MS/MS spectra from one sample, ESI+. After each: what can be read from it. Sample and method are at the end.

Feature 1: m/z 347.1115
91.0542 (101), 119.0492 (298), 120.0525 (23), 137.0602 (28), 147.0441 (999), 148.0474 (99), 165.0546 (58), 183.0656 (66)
Ion formula probably C18H19O7+. Estimated probability 0.86. It comes off at 12.4 min.
Fragment ions: 183.0656: C9H11O4+ | 165.0546: C9H9O3+ | 147.0441: C9H7O2+ | 119.0492: C8H7O+ | 91.0542: C7H7+

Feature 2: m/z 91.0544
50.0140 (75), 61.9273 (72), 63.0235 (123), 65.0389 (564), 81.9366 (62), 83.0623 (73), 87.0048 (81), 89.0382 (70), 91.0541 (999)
Ion formula probably C7H7+. Estimated probability 0.54. It comes off at 12.5 min.
Fragment ions: 91.0541: precursor | 65.0389: C5H5+ | 63.0235: C5H3+

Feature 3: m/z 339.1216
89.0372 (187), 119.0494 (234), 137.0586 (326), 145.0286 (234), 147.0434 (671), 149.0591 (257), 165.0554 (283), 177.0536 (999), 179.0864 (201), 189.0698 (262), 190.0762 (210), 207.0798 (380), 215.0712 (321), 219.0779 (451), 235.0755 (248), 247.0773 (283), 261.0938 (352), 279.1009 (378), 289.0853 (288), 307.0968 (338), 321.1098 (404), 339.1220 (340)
Neutral losses: CH4O to 307.0968, C2H4O2 to 279.1009, C5H8O4 to 207.0798. It comes off at 12.6 min.

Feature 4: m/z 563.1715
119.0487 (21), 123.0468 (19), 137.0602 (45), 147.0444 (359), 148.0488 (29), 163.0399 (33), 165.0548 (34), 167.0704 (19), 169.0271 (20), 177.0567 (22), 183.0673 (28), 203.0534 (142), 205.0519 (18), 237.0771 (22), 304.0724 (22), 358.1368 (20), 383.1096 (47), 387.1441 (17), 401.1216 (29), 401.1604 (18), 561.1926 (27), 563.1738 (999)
C25H32NaO13+; most likely C25H32O13 as [M+Na]+. No structure assigned. Estimated probability 0.72. It comes off at 12.6 min.
Fragment ions: 563.1738: precursor | 401.1604: C22H25O7+ | 401.1216: C19H22NaO8+ | 387.1441: C21H23O7+ | 383.1096: C19H20NaO7+ | 203.0534: C6H12NaO6+ | 167.0704: C9H11O3+ | 165.0548: C9H9O3+ | 163.0399: C9H7O3+ | 147.0444: C9H7O2+ | 137.0602: C8H9O2+ | 119.0487: C8H7O+

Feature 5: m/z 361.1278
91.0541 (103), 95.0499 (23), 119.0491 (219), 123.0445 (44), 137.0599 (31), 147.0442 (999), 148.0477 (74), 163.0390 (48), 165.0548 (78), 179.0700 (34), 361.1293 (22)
C19H21O7+; most likely C19H20O7 as [M+H]+. No structure assigned. Likely class: Cinnamic acids and derivatives. Estimated probability 0.73. It comes off at 12.6 min.
Fragment ions: 361.1293: precursor | 165.0548: C9H9O3+ | 163.0390: C9H7O3+ | 147.0442: C9H7O2+ | 123.0445: C7H7O2+ | 119.0491: C8H7O+ | 91.0541: C7H7+

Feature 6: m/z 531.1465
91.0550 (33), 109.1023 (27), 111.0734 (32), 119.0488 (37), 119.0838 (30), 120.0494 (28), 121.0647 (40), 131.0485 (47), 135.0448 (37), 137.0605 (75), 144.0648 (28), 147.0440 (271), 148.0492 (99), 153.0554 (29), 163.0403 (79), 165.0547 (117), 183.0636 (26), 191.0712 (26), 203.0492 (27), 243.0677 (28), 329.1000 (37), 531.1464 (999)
Low-mass fragments fit 121.0647 C8H9O+. It comes off at 12.8 min.

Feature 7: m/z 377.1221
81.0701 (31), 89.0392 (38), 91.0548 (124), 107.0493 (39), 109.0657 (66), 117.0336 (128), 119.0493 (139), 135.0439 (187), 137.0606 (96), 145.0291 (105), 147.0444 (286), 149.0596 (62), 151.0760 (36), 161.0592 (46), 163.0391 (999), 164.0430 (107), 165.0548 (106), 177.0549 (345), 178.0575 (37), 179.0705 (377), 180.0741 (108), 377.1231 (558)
C19H21O8+; most likely C19H20O8 as [M+H]+. No structure assigned. Estimated probability 0.86. It comes off at 12.8 min.
Fragment ions: 377.1231: precursor | 179.0705: C10H11O3+ | 177.0549: C10H9O3+ | 165.0548: C9H9O3+ | 163.0391: C9H7O3+ | 161.0592: C10H9O2+ | 149.0596: C9H9O2+ | 147.0444: C9H7O2+ | 145.0291: C9H5O2+ | 137.0606: C8H9O2+ | 135.0439: C8H7O2+ | 119.0493: C8H7O+ | 117.0336: C8H5O+ | 109.0657: C7H9O+ | 91.0548: C7H7+

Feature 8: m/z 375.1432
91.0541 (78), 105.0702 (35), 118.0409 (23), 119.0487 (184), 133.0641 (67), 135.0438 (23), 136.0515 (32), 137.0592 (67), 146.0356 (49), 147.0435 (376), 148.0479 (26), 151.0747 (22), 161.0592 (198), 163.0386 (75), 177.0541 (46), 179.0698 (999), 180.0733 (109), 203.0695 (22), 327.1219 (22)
C20H23O7+; most likely C20H22O7 as [M+H]+. No structure assigned. Estimated probability 0.75. It comes off at 12.9 min.
Structure candidates for C20H22O7 [M+H]+, most likely first: Erythro-Guaiacylglycerol-beta-coniferyl aldehyde ether, COc1cc(C(O)C(CO)Oc2ccc(C=CC=O)cc2OC)ccc1O, p=0.21 | COc1cc(C(O)C(O)COc2ccc(C=CC=O)cc2OC)ccc1O, p=0.12 | none of these, p=0.67
Fragment ions: 179.0698: C10H11O3+ | 177.0541: C10H9O3+ | 163.0386: C9H7O3+ | 161.0592: C10H9O2+ | 147.0435: C9H7O2+ | 137.0592: C8H9O2+ | 133.0641: C9H9O+ | 119.0487: C8H7O+ | 91.0541: C7H7+

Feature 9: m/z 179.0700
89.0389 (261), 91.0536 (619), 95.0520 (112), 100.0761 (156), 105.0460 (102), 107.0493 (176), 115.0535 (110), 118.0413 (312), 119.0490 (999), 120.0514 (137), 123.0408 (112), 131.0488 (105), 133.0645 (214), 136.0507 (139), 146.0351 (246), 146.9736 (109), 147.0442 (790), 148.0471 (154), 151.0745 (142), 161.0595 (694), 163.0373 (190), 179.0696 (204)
Tentatively Coniferyl aldehyde, COc1cc(C=CC=O)ccc1O or a related isomer (C10H10O3, [M+H]+). Estimated probability 0.52. It comes off at 12.9 min.
Structure candidates for C10H10O3 [M+H]+, most likely first: Coniferyl aldehyde, COc1cc(C=CC=O)ccc1O, p=0.12 | Methyl 4-hydroxycinnamate, COC(=O)C=Cc1ccc(O)cc1, p=0.10 | 3-(3-hydroxy-4-methoxyphenyl)prop-2-enal, COc1ccc(C=CC=O)cc1O, p=0.04 | none of these, p=0.74
Fragment ions: 179.0696: precursor | 161.0595: C10H9O2+ | 151.0745: C9H11O2+ | 147.0442: C9H7O2+ | 133.0645: C9H9O+ | 131.0488: C9H7O+ | 119.0490: C8H7O+ | 118.0413: C8H6O+• | 115.0535: C9H7+ | 107.0493: C7H7O+ | 91.0536: C7H7+ | 89.0389: C7H5+

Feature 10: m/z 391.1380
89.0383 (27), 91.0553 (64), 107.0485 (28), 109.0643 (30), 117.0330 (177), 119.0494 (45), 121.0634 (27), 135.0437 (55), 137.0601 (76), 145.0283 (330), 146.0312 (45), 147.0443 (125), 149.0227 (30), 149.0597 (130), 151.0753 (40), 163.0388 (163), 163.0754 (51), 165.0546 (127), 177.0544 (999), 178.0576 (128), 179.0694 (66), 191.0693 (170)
C20H23O8+; most likely C20H22O8 as [M+H]+. No structure assigned. Estimated probability 0.72. It comes off at 12.9 min.
Fragment ions: 191.0693: C11H11O3+ | 179.0694: C10H11O3+ | 177.0544: C10H9O3+ | 165.0546: C9H9O3+ | 163.0754: C10H11O2+ | 163.0388: C9H7O3+ | 149.0597: C9H9O2+ | 147.0443: C9H7O2+ | 145.0283: C9H5O2+ | 137.0601: C8H9O2+ | 135.0437: C8H7O2+ | 119.0494: C8H7O+ | 117.0330: C8H5O+

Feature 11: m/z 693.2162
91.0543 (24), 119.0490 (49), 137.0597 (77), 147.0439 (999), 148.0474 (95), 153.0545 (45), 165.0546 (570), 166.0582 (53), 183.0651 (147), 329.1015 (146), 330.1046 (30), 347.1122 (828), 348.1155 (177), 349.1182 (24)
The ion at 347.1122 would be the monomer if this is a proton-bound dimer. Candidate ion formulas, none certain: C28H41N2O16S+ (score 0.19, explains 100%). It comes off at 13.0 min.

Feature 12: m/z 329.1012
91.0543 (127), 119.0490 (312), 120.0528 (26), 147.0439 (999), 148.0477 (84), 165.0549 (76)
Ion formula probably C18H17O6+. Estimated probability 0.77. It comes off at 13.0 min.
Fragment ions: 165.0549: C9H9O3+ | 147.0439: C9H7O2+ | 119.0490: C8H7O+ | 91.0543: C7H7+

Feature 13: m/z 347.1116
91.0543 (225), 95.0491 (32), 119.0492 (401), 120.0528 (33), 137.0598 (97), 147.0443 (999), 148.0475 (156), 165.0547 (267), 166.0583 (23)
Ion formula probably C18H19O7+. Likely class: Cinnamic acids and derivatives. Estimated probability 0.86. It comes off at 13.0 min.
Fragment ions: 165.0547: C9H9O3+ | 147.0443: C9H7O2+ | 137.0598: C8H9O2+ | 119.0492: C8H7O+ | 91.0543: C7H7+

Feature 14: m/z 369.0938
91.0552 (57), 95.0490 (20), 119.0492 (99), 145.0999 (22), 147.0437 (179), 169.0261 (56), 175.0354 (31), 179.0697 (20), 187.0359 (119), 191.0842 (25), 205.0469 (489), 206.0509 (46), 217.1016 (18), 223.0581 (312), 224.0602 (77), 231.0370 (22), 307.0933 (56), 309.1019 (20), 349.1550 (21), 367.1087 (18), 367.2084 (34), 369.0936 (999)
C18H18NaO7+; most likely C18H18O7 as [M+Na]+. No structure assigned. Estimated probability 0.85. It comes off at 13.0 min.
Fragment ions: 369.0936: precursor | 307.0933: C17H16NaO4+ | 223.0581: C9H12NaO5+ | 205.0469: C9H10NaO4+ | 187.0359: C9H8NaO3+ | 179.0697: C10H11O3+ | 169.0261: C9H6NaO2+ | 147.0437: C9H7O2+ | 119.0492: C8H7O+ | 95.0490: C6H7O+ | 91.0552: C7H7+

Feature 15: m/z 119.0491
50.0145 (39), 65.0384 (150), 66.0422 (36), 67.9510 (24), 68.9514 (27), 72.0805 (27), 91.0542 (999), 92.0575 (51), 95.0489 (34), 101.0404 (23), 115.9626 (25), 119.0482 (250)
Composition C8H7O+; not identified further. A better scan would help confirm this. Estimated probability 0.98. It comes off at 13.0 min.
Structure candidates, most likely first: Phenylacetic acid, O=C(O)Cc1ccccc1 as [M+H-H2O]+, p=0.29 | Benzofuran, c1ccc2occc2c1 as [M+H]+, p=0.08 | none of these, p=0.63
Fragment ions: 119.0482: precursor | 91.0542: C7H7+ | 65.0384: C5H5+

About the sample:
Source: Stereospermum acuminatissimum
Study design: Dereplication of iridoid-type compounds in an extract of Stereospermum acuminatissimum using GNPS molecular networking.
Data set: extraction of irridoids from stereospermum genus.
